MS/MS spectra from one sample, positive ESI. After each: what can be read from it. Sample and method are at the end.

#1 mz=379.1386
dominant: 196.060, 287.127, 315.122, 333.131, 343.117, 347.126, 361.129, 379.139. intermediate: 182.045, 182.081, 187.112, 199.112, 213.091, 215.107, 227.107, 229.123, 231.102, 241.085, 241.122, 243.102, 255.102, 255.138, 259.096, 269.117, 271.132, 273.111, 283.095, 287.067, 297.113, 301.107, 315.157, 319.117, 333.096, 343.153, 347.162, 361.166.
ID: Precursor loses H2O to 361.129, 2 H2O to 343.117, C2H4O2 to 319.117, CH2O2 + H2O to 315.122. C19H23O8+; most likely C19H22O8 as [M+H]+. No structure assigned. This scan alone may not settle the call. (p = 0.76). tR 12.1 min.

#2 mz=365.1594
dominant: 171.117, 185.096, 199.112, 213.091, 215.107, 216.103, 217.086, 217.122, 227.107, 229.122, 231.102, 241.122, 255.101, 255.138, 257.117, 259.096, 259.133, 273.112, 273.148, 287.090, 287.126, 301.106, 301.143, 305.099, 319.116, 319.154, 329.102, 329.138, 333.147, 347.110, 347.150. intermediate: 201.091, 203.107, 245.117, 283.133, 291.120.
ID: Precursor loses H2O to 347.150, 2 H2O to 329.138, CH2O2 to 319.154, CH2O2 + H2O to 301.143. Main product ions: 347.150 C19H23O6+, 329.138 C19H21O5+, 301.143 C18H21O4+, 273.112 C16H17O4+. C19H25O7+; most likely C19H24O7 as [M+H]+. No structure assigned. (p = 0.93). tR 12.1 min.

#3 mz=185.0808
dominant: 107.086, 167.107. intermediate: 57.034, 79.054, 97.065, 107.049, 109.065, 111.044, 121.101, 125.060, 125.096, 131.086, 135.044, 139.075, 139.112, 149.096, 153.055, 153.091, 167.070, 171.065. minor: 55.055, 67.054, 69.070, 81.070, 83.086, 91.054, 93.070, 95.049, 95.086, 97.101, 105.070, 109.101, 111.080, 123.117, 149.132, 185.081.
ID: Precursor loses CH4O to 153.055. Assigned ions: 135.044 C8H7O2+, 111.044 C6H7O2+, 107.086 C8H11+. Composition C9H13O4+; not identified further. tR 12.1 min.

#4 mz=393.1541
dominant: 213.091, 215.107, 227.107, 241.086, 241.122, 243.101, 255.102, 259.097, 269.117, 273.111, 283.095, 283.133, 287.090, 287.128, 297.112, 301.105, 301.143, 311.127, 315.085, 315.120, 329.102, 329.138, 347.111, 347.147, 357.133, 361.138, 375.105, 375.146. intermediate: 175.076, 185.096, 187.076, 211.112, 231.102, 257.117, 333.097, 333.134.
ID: Precursor loses 2 H2O to 357.133, CH2O2 + H2O to 329.138, C6H10O5 to 231.102, C6H12O6 to 213.091. tR 12.1 min.

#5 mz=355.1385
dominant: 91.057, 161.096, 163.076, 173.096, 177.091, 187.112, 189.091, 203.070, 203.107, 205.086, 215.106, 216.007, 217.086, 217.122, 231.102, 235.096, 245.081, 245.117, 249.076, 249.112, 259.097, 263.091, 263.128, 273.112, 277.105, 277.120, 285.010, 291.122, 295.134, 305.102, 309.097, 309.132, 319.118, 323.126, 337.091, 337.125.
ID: Precursor loses 2 H2O to 319.118, CH2O2 to 309.132, C2H6O to 309.097, CH2O2 + H2O to 291.122. Main product ions: 291.122 C16H19O5+, 259.097 C15H15O4+, 231.102 C14H15O3+. C17H23O8+; most likely C17H22O8 as [M+H]+. No structure assigned. (p = 0.95). tR 12.1 min.

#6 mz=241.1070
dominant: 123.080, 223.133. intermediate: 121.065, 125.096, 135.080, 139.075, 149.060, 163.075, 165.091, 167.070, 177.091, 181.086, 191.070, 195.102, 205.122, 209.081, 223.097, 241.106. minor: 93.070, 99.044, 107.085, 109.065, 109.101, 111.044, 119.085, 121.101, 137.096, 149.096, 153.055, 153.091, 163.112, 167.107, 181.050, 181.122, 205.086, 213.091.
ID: Precursor loses H2O to 223.097, CH4O to 209.081, CH2O2 to 195.102, C2H4O2 to 181.086. C12H17O5+; most likely C12H16O5 as [M+H]+. No structure assigned. (p = 0.82). tR 12.1 min.

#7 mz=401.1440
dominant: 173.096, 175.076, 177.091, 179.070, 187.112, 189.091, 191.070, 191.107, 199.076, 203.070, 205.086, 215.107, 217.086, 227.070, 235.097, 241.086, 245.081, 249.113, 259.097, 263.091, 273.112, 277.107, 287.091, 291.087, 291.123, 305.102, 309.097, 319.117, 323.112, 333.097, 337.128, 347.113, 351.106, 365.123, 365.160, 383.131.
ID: Precursor loses 2 H2O to 365.123, 3 H2O to 347.113, CH2O2 + H2O to 337.128. Fragments: 337.128 C17H21O7+, 305.102 C16H17O6+, 287.091 C16H15O5+, 277.107 C15H17O5+, 259.097 C15H15O4+, 217.086 C13H13O3+. C18H25O10+; most likely C18H24O10 as [M+H]+. No structure assigned. (p = 0.87). tR 12.1 min.

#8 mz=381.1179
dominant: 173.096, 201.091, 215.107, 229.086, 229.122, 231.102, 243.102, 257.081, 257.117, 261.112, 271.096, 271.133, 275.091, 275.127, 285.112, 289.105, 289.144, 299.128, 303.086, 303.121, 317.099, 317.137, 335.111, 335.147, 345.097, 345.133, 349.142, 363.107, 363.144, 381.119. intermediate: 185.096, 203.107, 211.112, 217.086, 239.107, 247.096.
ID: Precursor loses H2O to 363.107, 2 H2O to 345.097. Tentative composition C18H21O9+. (p = 0.64). tR 12.1 min.

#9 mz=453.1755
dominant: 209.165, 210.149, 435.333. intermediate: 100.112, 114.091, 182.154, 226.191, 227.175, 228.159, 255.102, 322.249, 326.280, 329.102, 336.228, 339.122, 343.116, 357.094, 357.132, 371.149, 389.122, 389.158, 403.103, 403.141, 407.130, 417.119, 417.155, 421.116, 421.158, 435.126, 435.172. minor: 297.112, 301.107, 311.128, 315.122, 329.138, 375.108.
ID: Tentative composition C22H29O10+. This scan alone may not settle the call. tR 12.1 min.

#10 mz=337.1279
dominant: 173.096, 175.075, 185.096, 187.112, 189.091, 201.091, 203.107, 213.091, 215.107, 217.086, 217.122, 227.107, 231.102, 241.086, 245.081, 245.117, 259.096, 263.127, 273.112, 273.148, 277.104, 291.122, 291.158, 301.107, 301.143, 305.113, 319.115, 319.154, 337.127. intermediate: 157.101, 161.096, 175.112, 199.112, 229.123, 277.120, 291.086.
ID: Precursor loses 2 H2O to 301.107, CH2O2 to 291.122, CH2O2 + H2O to 273.112, C6H10O5 to 175.075. Composition C17H21O7+; not identified further. (p = 0.99). tR 12.2 min.

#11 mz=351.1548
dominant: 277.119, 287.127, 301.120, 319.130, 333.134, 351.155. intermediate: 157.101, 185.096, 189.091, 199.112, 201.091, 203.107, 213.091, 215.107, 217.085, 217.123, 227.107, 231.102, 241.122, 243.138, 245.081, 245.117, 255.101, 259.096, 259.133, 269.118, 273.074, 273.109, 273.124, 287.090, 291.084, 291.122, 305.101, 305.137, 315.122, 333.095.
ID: Precursor loses CH4O to 319.130, C6H6 to 273.109. Tentative composition C17H23N2O6+. The call may need more than this one scan. (p = 0.63). tR 12.2 min.

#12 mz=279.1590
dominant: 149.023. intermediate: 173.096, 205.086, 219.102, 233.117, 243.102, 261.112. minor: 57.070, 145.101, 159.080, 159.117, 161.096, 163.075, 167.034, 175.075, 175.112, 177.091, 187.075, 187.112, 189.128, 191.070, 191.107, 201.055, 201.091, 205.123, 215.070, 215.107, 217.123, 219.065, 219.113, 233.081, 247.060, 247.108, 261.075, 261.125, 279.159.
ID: Likely Dibutyl phthalate, CCCCOC(=O)c1ccccc1C(=O)OCCCC or a close isomer (C16H22O4, [M+H]+). Likely class: Benzene and substituted derivatives. (p = 0.77). tR 12.2 min.
Ranked candidates for C16H22O4 [M+H]+: Dibutyl phthalate, CCCCOC(=O)c1ccccc1C(=O)OCCCC 0.77; Diisobutyl phthalate, CC(C)COC(=O)c1ccccc1C(=O)OCC(C)C 0.06; Dibutyl terephthalate, CCCCOC(=O)c1ccc(C(=O)OCCCC)cc1 0.03; other 0.14

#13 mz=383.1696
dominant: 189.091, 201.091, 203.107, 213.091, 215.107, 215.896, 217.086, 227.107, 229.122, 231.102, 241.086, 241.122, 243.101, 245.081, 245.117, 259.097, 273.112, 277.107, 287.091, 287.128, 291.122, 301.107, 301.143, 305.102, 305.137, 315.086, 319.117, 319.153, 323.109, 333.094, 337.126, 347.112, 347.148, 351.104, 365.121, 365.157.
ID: Precursor loses 2 H2O to 347.148, CH2O2 + H2O to 319.153, C6H12O6 to 203.107. C19H27O8+; most likely C19H26O8 as [M+H]+. No structure assigned. (p = 0.91). tR 12.2 min.

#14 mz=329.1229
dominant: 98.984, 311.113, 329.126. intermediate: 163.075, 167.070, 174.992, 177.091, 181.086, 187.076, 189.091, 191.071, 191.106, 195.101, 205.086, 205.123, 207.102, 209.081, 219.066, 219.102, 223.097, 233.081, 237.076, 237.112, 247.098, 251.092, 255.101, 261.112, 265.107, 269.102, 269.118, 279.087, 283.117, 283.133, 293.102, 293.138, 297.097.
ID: Precursor loses H2O to 311.113, 2 H2O to 293.102, CH2O2 to 283.117, CH2O2 + H2O to 265.107. Low-mass fragments fit 167.070 C9H11O3+. tR 12.2 min.

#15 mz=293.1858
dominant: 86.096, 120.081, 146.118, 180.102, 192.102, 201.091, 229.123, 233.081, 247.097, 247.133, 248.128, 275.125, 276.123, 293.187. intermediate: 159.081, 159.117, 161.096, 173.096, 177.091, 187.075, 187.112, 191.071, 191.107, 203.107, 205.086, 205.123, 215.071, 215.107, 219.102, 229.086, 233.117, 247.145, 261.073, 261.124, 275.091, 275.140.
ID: Precursor loses C2H7N to 248.128, C2H6O to 247.145. Main product ions: 248.128 C14H18NO3+, 180.102 C10H14NO2+, 120.081 C8H10N+, 86.096 C5H12N+. Tentatively COC(=O)C(Cc1ccccc1)NC(=O)C(N)CC(C)C or a related isomer (C16H24N2O3, [M+H]+). (p = 0.51). tR 12.2 min.
Ranked candidates for C16H24N2O3 [M+H]+: COC(=O)C(Cc1ccccc1)NC(=O)C(N)CC(C)C 0.23; other 0.77

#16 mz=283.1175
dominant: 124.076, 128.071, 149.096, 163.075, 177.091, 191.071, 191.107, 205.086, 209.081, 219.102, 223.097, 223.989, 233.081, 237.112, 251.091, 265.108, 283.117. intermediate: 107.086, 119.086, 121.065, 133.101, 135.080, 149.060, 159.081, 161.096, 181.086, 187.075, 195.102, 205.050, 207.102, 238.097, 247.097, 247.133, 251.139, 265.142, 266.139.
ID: Precursor loses H2O to 265.108, CH4O to 251.091, CH2O2 to 237.112, C2H4O2 to 223.097. Tentative composition C14H19O6+. (p = 0.84). tR 12.2 min.

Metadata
Source given for the study: environmental samples
Extract: PPL solid-phase extraction
Method: laboratory 24
Material: algae extract 15% in marine DOM
Title: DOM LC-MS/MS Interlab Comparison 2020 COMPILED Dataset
